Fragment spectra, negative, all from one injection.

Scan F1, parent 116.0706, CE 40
strong (>30%): 73.0283 [C3H5O2- (loss of C2H5N)] 99.9246
medium (5-30%): 116.0707 [C5H10NO2- precursor] 99.0074
weak (<5%): 100.9247 74.0319 74.0231
Which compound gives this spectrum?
C5H10NO2-; most likely C5H11NO2 as [M-H]-. No structure assigned. Estimated probability 0.83. RT = 0.8 min

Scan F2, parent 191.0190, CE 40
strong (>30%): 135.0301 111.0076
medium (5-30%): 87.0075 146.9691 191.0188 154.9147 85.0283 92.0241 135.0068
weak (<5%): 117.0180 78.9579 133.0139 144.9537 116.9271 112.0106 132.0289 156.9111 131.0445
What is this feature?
Ion formula C6H7O7-; adduct and structure open. RT = 0.8 min

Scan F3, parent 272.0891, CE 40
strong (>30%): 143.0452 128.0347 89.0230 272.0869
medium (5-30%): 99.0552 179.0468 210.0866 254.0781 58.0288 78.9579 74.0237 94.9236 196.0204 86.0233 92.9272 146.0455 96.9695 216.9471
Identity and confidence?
Losses from the precursor: H2O to 254.0781, C5H7NO3 to 143.0452. No confident formula. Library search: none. RT = 0.8 min

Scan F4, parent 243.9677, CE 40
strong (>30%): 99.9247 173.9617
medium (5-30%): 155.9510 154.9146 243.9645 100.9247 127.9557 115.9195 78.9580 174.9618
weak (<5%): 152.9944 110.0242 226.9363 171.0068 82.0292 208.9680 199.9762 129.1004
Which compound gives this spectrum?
Reads as inorganic or metal-containing ion. Estimated probability 0.80. RT = 0.8 min

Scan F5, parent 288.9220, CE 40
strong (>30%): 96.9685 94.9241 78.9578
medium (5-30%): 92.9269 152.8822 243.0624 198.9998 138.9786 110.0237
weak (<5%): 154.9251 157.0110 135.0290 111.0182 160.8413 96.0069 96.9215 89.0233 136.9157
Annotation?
Reads as inorganic or metal-containing ion. Estimated probability 0.80. The spectrum may be mixed. RT = 0.9 min

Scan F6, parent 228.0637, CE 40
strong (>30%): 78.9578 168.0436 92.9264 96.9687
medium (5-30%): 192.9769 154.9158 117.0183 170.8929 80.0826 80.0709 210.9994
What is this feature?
Best ion formula, uncertain: C6H15NO6P-. Another ion of the same compound would help confirm this. RT = 0.9 min

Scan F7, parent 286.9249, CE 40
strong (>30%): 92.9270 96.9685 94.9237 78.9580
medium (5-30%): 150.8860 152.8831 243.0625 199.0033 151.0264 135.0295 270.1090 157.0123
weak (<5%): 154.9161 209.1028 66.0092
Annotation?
Reads as inorganic or metal-containing ion. Estimated probability 0.80. RT = 0.9 min

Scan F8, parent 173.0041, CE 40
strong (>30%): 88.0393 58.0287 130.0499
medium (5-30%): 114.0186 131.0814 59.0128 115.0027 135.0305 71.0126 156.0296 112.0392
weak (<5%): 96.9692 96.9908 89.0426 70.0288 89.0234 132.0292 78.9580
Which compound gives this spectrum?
No confident formula. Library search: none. RT = 0.8 min

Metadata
Sample origin: Homo sapiens
Instrument: Thermo Q Exactive HF-X Orbitrap
Study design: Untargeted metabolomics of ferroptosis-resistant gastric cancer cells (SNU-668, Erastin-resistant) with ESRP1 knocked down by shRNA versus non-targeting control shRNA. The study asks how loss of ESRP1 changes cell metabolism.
Genotype: non-targeting control shRNA
Method: negative ion mode
Material: gastric cancer cells
Strain: SNU-668 Erastin-resistant
Sample: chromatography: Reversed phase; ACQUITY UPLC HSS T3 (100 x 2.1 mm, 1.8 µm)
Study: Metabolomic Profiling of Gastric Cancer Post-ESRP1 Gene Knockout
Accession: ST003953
